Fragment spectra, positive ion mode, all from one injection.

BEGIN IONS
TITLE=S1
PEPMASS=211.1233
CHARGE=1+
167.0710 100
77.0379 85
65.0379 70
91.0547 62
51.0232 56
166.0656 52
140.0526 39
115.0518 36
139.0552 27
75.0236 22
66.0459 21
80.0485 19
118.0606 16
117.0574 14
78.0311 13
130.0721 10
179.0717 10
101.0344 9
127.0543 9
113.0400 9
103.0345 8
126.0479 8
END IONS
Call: Ion C14H15N2+, likely [M+H]+ of C14H14N2; structure open. RT = 1.8 min.
Peak assignments: 51.0232: C4H3+; 65.0379: C5H5+; 77.0379: C6H5+; 80.0485: C5H6N+; 91.0547: C7H7+; 127.0543: C10H7+ (loss of C4H8N2); 139.0552: C11H7+ (loss of C3H8N2); 166.0656: C12H8N+ (loss of C2H7N)
Ranked candidates for C14H14N2 [M+H]+: 0.07 N,N-diphenylaziridin-1-amine, c1ccc(N(c2ccccc2)N2CC2)cc1; 0.05 2-ethenyl-1,1-diphenylhydrazine, C=CNN(c1ccccc1)c1ccccc1; 0.88 not listed

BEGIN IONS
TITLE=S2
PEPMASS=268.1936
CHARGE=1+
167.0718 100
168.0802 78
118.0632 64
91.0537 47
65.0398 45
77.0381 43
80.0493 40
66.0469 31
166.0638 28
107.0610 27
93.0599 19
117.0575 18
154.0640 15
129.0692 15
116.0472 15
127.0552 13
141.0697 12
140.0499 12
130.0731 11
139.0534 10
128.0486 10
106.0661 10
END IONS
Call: Low-mass fragments fit 65.0398 C5H5+. RT = 1.8 min

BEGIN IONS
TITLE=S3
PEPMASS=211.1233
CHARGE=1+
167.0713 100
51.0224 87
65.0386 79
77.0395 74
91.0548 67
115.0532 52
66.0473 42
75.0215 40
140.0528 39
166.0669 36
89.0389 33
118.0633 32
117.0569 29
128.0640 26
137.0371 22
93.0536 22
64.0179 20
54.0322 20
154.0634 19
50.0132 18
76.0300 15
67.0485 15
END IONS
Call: Ion C14H15N2+, likely [M+H]+ of C14H14N2; structure open. RT = 1.8 min.
Peak assignments: 51.0224: C4H3+; 54.0322: C3H4N+; 64.0179: C4H2N+; 65.0386: C5H5+; 77.0395: C6H5+; 89.0389: C7H5+; 91.0548: C7H7+; 115.0532: C9H7+ (loss of C5H8N2); 118.0633: C8H8N+ (loss of C6H7N); 154.0634: C11H8N+ (loss of C3H7N)
Ranked candidates for C14H14N2 [M+H]+: 0.07 N,N-diphenylaziridin-1-amine, c1ccc(N(c2ccccc2)N2CC2)cc1; 0.05 2-ethenyl-1,1-diphenylhydrazine, C=CNN(c1ccccc1)c1ccccc1; 0.88 not listed

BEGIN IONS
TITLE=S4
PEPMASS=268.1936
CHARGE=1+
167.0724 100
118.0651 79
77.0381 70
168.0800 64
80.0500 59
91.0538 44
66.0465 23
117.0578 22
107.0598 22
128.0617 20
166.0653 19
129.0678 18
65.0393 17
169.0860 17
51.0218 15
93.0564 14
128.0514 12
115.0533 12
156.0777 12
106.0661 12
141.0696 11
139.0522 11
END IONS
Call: Low-mass fragments fit 80.0500 C5H6N+, 65.0393 C5H5+. RT = 1.8 min

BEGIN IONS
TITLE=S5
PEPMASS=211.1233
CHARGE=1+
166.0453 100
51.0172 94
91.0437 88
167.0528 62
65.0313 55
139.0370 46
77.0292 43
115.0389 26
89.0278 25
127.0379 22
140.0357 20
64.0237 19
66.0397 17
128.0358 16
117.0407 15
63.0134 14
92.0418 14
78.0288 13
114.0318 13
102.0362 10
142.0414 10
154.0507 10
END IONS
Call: The ion is C14H15N2+. This scan alone may not settle the call. Much of the strong signal is not assigned to this ion. RT = 1.8 min

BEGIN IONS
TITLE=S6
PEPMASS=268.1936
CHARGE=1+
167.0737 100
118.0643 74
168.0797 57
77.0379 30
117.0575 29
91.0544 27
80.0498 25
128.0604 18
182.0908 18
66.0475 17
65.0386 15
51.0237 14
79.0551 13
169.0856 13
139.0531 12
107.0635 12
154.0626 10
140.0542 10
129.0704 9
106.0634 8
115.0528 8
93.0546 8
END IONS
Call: Low-mass fragments fit 91.0544 C7H7+, 80.0498 C5H6N+, 79.0551 C6H7+, 65.0386 C5H5+, 51.0237 C4H3+. RT = 1.9 min

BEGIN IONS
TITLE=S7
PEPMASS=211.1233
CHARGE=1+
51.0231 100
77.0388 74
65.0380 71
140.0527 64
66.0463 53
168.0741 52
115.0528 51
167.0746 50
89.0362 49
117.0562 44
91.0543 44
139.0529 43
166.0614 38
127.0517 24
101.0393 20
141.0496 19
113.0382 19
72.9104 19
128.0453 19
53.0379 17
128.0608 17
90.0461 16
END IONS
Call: Ion C14H15N2+, likely [M+H]+ of C14H14N2; structure open. RT = 1.9 min.
Peak assignments: 51.0231: C4H3+; 53.0379: C4H5+; 65.0380: C5H5+; 77.0388: C6H5+; 91.0543: C7H7+; 101.0393: C8H5+; 113.0382: C9H5+ (loss of C5H10N2); 115.0528: C9H7+ (loss of C5H8N2); 139.0529: C11H7+ (loss of C3H8N2)
Ranked candidates for C14H14N2 [M+H]+: 0.07 N,N-diphenylaziridin-1-amine, c1ccc(N(c2ccccc2)N2CC2)cc1; 0.05 2-ethenyl-1,1-diphenylhydrazine, C=CNN(c1ccccc1)c1ccccc1; 0.88 not listed

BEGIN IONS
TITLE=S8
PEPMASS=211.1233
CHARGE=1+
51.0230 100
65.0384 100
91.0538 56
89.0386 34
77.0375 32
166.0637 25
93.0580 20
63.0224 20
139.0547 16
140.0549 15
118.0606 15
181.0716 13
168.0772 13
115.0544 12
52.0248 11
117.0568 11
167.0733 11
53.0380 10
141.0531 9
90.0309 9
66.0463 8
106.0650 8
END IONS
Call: Ion C14H15N2+, likely [M+H]+ of C14H14N2; structure open. RT = 1.9 min.
Peak assignments: 51.0230: C4H3+; 53.0380: C4H5+; 63.0224: C5H3+; 65.0384: C5H5+; 77.0375: C6H5+; 89.0386: C7H5+; 91.0538: C7H7+; 106.0650: C7H8N+; 115.0544: C9H7+ (loss of C5H8N2); 139.0547: C11H7+ (loss of C3H8N2); 166.0637: C12H8N+ (loss of C2H7N)
Ranked candidates for C14H14N2 [M+H]+: 0.07 N,N-diphenylaziridin-1-amine, c1ccc(N(c2ccccc2)N2CC2)cc1; 0.05 2-ethenyl-1,1-diphenylhydrazine, C=CNN(c1ccccc1)c1ccccc1; 0.88 not listed

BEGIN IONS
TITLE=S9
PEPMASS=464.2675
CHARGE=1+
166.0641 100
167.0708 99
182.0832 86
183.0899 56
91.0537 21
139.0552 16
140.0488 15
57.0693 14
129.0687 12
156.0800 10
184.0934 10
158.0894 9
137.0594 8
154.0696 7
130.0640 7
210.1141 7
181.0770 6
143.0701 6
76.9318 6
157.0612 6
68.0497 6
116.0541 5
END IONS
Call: Low-mass fragments fit 68.0497 C4H6N+, 57.0693 C4H9+. RT = 1.9 min

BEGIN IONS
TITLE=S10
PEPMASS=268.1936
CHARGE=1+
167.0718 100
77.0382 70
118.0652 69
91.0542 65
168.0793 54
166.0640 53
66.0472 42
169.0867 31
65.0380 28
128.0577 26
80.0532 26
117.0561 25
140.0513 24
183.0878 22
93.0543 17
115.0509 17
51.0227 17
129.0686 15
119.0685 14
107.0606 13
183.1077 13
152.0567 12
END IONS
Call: Low-mass fragments fit 93.0543 C3H9O3+. RT = 1.9 min

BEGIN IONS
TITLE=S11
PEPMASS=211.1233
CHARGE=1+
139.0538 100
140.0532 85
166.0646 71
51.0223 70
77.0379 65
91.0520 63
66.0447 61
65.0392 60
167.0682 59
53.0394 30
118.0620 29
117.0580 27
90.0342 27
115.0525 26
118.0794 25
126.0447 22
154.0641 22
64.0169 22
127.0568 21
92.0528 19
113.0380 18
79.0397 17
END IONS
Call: Ion C14H15N2+, likely [M+H]+ of C14H14N2; structure open. RT = 1.9 min.
Peak assignments: 51.0223: C4H3+; 53.0394: C4H5+; 64.0169: C4H2N+; 65.0392: C5H5+; 77.0379: C6H5+; 90.0342: C6H4N+; 113.0380: C9H5+ (loss of C5H10N2); 115.0525: C9H7+ (loss of C5H8N2); 139.0538: C11H7+ (loss of C3H8N2); 154.0641: C11H8N+ (loss of C3H7N); 166.0646: C12H8N+ (loss of C2H7N)
Ranked candidates for C14H14N2 [M+H]+: 0.07 N,N-diphenylaziridin-1-amine, c1ccc(N(c2ccccc2)N2CC2)cc1; 0.05 2-ethenyl-1,1-diphenylhydrazine, C=CNN(c1ccccc1)c1ccccc1; 0.88 not listed

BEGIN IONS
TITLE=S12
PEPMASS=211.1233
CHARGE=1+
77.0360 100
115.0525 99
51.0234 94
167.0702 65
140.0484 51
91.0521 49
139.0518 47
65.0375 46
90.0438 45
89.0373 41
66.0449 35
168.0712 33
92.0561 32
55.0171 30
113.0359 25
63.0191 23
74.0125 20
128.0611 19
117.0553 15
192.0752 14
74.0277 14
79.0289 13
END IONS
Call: The ion is C14H15N2+. This scan alone may not settle the call. Much of the strong signal is not assigned to this ion. RT = 1.9 min

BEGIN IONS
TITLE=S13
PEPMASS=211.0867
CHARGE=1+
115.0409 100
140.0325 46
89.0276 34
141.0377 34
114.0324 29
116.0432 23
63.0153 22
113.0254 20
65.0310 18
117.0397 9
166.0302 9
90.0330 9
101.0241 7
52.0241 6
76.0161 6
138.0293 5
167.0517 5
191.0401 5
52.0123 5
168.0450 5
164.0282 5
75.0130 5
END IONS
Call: Tentative composition C13H11N2O+. This scan alone may not settle the call. Much of the strong signal is not assigned to this ion. RT = 1.9 min

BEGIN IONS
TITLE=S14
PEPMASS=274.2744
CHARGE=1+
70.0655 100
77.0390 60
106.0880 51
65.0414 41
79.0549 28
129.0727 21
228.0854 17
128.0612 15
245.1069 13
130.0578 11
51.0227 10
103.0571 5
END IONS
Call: The ion is C16H36NO2+. This scan alone may not settle the call. RT = 1.9 min

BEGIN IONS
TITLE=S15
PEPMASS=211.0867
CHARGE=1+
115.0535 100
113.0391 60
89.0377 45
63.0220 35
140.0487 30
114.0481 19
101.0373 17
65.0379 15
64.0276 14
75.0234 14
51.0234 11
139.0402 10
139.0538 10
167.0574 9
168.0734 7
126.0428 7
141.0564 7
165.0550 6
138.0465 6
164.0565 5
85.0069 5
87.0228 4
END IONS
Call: Ion C13H11N2O+, likely [M+H]+ of C13H10N2O; structure open. RT = 1.9 min.
Peak assignments: 51.0234: C4H3+; 63.0220: C5H3+; 65.0379: C5H5+; 89.0377: C7H5+; 101.0373: C8H5+; 113.0391: C9H5+ (loss of C4H6N2O); 115.0535: C9H7+ (loss of C4H4N2O); 139.0538: C11H7+ (loss of C2H4N2O); 140.0487: C10H6N+ (loss of C3H5NO)

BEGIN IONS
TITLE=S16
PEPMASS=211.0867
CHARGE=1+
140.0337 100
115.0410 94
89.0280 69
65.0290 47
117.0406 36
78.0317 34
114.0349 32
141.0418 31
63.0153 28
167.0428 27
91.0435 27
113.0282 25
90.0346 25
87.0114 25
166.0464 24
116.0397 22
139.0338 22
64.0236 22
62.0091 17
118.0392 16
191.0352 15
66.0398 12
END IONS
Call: Tentative composition C13H11N2O+. This scan alone may not settle the call. Much of the strong signal is not assigned to this ion. RT = 1.9 min

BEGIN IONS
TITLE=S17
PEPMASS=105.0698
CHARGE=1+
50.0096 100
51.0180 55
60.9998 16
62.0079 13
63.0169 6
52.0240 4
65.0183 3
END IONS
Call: The ion is C8H9+. Much of the strong signal is not assigned to this ion. RT = 1.9 min

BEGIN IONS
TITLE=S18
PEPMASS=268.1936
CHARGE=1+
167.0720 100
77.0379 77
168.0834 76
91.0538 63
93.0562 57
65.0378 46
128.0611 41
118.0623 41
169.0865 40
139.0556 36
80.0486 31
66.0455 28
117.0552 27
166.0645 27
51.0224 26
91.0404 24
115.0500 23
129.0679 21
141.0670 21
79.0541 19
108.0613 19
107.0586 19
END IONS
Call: No annotation. RT = 2.0 min

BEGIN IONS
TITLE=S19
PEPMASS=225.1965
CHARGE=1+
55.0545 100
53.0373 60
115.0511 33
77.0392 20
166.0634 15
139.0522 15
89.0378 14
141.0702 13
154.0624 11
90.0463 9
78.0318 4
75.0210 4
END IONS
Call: Ion C13H25N2O+, likely [M+H]+ of C13H24N2O; structure open. This scan alone may not settle the call. RT = 2.0 min.
Peak assignments: 53.0373: C4H5+; 55.0545: C4H7+; 77.0392: C6H5+; 89.0378: C7H5+
Ranked candidates for C13H24N2O [M+H]+: 0.31 Dicyclohexylurea, O=C(NC1CCCCC1)NC1CCCCC1; 0.69 not listed

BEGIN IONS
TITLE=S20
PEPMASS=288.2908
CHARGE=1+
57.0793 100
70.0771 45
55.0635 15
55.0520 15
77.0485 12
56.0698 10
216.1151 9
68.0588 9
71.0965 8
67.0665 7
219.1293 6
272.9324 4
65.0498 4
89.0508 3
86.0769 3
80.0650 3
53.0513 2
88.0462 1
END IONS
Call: Tentative composition C17H38NO2+. This scan alone may not settle the call. Much of the strong signal is not assigned to this ion. RT = 2.0 min

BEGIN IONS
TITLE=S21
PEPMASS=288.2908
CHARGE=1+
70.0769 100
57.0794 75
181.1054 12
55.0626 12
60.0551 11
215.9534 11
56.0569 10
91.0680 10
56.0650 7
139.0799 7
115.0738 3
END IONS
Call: The ion is C17H38NO2+. This scan alone may not settle the call. Much of the strong signal is not assigned to this ion. RT = 2.0 min

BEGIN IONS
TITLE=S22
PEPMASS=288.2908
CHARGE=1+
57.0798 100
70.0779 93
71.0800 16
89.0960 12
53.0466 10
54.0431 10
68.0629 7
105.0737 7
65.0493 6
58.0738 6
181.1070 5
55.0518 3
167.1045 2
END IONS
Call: Tentative composition C17H38NO2+. This scan alone may not settle the call. Much of the strong signal is not assigned to this ion. RT = 2.0 min

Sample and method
Organism or sample type: Antarctic bacteria
MS platform: Agilent QTOF
Medium: IMA
Dataset: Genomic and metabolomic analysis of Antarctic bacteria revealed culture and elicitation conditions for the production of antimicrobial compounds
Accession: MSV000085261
